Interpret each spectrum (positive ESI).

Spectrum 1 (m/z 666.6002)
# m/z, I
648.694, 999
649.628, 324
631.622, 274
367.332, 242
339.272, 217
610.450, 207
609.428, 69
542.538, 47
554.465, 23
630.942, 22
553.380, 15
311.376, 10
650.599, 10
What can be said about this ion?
Likely inorganic or metal-containing ion. RT = 57.0 min

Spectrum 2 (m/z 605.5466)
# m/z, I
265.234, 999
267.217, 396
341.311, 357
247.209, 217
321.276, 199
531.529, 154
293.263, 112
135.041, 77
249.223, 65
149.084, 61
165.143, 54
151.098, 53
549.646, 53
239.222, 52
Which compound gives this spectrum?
Composition C39H73O4+; not identified further. A better scan would help confirm this. RT = 57.1 min

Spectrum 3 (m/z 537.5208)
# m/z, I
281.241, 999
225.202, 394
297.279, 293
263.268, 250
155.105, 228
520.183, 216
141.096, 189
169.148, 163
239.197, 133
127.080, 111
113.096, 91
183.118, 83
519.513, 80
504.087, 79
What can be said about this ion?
Small ions: 113.096 C7H13O+. RT = 57.1 min

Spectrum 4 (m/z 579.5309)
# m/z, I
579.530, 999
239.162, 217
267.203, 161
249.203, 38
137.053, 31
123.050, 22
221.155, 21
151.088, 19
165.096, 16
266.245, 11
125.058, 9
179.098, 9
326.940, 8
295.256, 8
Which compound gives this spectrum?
Composition C37H71O4+; not identified further. A better scan would help confirm this. RT = 57.2 min

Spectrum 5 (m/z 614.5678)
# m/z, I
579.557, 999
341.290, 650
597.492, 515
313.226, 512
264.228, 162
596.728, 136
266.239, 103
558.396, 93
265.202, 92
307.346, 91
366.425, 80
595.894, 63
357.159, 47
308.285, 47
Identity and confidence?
A weak lead: Cer 37:0;O4, C37H75NO5, [M+H]+. RT = 57.2 min

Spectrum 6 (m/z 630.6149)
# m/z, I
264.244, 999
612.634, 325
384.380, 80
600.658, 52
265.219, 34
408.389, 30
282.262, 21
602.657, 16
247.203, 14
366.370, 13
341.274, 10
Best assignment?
A weak lead: Cer 42:2;O2, C42H81NO3, [M+H-H2O]+. A better scan would help confirm this. RT = 57.2 min

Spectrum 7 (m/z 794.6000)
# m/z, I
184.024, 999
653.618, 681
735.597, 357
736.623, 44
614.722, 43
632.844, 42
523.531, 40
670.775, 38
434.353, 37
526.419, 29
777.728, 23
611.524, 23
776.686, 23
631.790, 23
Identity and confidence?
Ion formula probably C46H85NO7P+. A better scan would help confirm this. RT = 57.3 min

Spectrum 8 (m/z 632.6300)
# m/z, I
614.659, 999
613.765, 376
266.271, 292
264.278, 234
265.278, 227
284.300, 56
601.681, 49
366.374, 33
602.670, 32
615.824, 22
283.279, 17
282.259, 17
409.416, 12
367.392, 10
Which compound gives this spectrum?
Composition C42H82NO2+; not identified further. A better scan would help confirm this. Some main peaks are unassigned, so the spectrum may be mixed. RT = 57.5 min

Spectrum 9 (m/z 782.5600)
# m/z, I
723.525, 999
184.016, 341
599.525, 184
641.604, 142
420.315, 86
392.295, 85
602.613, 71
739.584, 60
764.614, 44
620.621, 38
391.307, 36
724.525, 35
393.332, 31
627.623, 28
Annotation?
A weak lead: PC 34:1, C42H82NO8P, [M+Na]+. A better scan would help confirm this. RT = 57.6 min.
Fragment ions: 723.525 C40H77NaO7P+ loss of C2H5NO | 641.604 C40H81O5+ loss of C2HNNaO3P | 392.295 C27H38NO+

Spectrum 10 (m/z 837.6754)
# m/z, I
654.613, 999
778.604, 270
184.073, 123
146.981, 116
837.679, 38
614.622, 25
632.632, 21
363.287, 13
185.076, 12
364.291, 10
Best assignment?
Probably SM 42:1;O2, C47H95N2O6P, as [M+Na]+. RT = 58.0 min.
Fragment ions: 837.679 precursor | 778.604 C44H86NNaO6P+ loss of C3H9N | 146.981 C2H5NaO4P+

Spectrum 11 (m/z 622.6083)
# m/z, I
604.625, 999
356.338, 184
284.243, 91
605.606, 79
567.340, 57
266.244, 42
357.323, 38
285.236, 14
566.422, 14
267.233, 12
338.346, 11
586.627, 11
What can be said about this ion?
Composition C40H80NO3+; not identified further. A better scan would help confirm this. RT = 58.1 min

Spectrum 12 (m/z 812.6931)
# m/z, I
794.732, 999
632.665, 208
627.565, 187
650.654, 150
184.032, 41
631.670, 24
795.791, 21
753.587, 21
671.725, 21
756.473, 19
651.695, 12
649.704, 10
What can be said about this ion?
Composition C48H94NO8+; not identified further. A better scan would help confirm this. Some main peaks are unassigned, so the spectrum may be mixed. RT = 58.2 min

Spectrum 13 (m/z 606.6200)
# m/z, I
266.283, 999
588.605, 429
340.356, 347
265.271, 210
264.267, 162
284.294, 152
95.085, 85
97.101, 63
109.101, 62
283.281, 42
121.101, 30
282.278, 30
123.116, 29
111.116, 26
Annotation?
Small ions: 109.101 C8H13+, 97.101 C7H13+, 95.085 C7H11+. RT = 58.2 min

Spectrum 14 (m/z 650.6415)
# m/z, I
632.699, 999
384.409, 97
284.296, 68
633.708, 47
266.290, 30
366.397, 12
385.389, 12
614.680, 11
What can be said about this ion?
Ion formula probably C42H84NO3+. Some main peaks are unassigned, so the spectrum may be mixed. RT = 58.4 min

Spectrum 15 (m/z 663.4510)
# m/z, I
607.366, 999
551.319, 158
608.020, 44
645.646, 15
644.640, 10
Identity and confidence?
Composition C42H64O4P+; not identified further. A better scan would help confirm this. Some main peaks are unassigned, so the spectrum may be mixed. RT = 58.4 min

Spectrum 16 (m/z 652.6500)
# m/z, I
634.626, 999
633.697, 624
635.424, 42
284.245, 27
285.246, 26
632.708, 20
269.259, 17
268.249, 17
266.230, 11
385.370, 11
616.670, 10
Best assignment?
Likely inorganic or metal-containing ion. RT = 58.7 min

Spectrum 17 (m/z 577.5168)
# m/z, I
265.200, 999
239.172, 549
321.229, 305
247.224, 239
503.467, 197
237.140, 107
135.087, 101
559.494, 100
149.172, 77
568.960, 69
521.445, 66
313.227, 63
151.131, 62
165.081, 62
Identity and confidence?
Composition C37H69O4+; not identified further. A better scan would help confirm this. RT = 58.8 min

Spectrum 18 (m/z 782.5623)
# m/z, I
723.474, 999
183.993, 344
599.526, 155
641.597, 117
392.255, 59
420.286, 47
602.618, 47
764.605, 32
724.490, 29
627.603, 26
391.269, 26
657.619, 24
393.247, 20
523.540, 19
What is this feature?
Composition C42H82NNaO8P+; not identified further. A better scan would help confirm this. RT = 59.0 min

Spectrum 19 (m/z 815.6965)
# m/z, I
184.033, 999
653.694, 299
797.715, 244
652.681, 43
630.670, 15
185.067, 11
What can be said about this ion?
Ion formula probably C47H96N2O6P+. RT = 59.0 min

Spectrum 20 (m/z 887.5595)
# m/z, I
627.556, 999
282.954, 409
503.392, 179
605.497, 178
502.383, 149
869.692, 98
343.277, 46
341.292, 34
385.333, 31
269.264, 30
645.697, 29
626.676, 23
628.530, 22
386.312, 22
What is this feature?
A weak lead: PI 38:4, C47H83O13P, [M+H]+. A better scan would help confirm this. RT = 59.0 min.
Fragment ions: 627.556 C38H75O6+ | 605.497 C34H69O8+ | 503.392 C28H55O7+

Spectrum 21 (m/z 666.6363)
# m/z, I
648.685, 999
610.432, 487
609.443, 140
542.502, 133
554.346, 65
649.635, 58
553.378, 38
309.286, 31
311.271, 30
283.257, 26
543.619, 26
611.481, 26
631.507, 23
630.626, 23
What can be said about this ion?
Ion formula probably C42H84NO4+. Some main peaks are unassigned, so the spectrum may be mixed. RT = 59.4 min

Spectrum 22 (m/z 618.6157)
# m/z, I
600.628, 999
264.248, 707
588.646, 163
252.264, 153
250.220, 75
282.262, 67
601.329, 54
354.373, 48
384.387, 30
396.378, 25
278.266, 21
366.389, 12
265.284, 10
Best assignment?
Composition C41H80NO2+; not identified further. A better scan would help confirm this. Some main peaks are unassigned, so the spectrum may be mixed. RT = 59.5 min

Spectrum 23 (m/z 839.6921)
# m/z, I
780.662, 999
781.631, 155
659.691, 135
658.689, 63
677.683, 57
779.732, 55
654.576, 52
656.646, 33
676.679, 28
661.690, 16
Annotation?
Ion C47H97N2NaO6P+, likely [M+Na]+ of C47H97N2O6P; structure open. Class: Sphingolipids. A better scan would help confirm this. RT = 59.7 min.
Fragment ions: 780.662 C47H91NO5P+ loss of H6NNaO

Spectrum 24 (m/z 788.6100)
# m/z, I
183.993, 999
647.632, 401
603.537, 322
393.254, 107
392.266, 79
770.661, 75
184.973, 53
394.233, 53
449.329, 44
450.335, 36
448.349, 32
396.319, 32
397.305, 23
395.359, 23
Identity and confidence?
Ion formula probably C44H87NO8P+. A better scan would help confirm this. RT = 59.8 min.
Fragment ions: 647.632 C43H83O3+ loss of CH4NO5P | 603.537 C42H69NO+• | 394.233 C18H37NO6P+ | 393.254 C23H38O3P+

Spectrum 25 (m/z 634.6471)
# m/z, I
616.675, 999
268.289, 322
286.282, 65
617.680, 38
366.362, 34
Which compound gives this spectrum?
Ion formula probably C42H84NO2+. Some main peaks are unassigned, so the spectrum may be mixed. RT = 59.9 min

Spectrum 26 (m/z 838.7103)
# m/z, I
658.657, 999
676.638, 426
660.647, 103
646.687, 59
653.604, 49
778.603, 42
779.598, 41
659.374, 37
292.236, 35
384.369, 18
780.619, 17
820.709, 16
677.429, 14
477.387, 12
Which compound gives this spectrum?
Ion C50H96NO8+, likely [M+H]+ of C50H95NO8; structure open. A better scan would help confirm this. RT = 59.9 min.
Fragment ions: 676.638 C47H82NO+ loss of C3H14O7 | 653.604 C41H81O5+ loss of C9H15NO3

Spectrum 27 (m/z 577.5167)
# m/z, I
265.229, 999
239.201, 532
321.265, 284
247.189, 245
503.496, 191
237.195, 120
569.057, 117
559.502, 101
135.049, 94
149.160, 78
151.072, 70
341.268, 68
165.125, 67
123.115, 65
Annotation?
Ion formula probably C37H69O4+. RT = 60.1 min

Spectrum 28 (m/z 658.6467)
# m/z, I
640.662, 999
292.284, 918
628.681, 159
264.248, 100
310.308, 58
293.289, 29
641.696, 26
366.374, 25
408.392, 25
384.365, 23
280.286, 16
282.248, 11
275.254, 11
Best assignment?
Composition C44H84NO2+; not identified further. A better scan would help confirm this. Some main peaks are unassigned, so the spectrum may be mixed. RT = 60.2 min

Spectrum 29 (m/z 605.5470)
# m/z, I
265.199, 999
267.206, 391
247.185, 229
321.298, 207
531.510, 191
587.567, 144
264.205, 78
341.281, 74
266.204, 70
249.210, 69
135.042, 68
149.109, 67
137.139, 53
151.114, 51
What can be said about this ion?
Composition C39H73O4+; not identified further. A better scan would help confirm this. RT = 60.2 min

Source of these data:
Organism or sample type: Homo sapiens
Mass spectrometer: LTQ Orbitrap Velos
Preparation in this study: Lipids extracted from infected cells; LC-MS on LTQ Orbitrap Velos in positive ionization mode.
Material: cells
Method: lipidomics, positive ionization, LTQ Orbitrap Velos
Time: 60 h post-infection
Treatment: mock infection
Strain: 2B4
Dose: MOI 5
Data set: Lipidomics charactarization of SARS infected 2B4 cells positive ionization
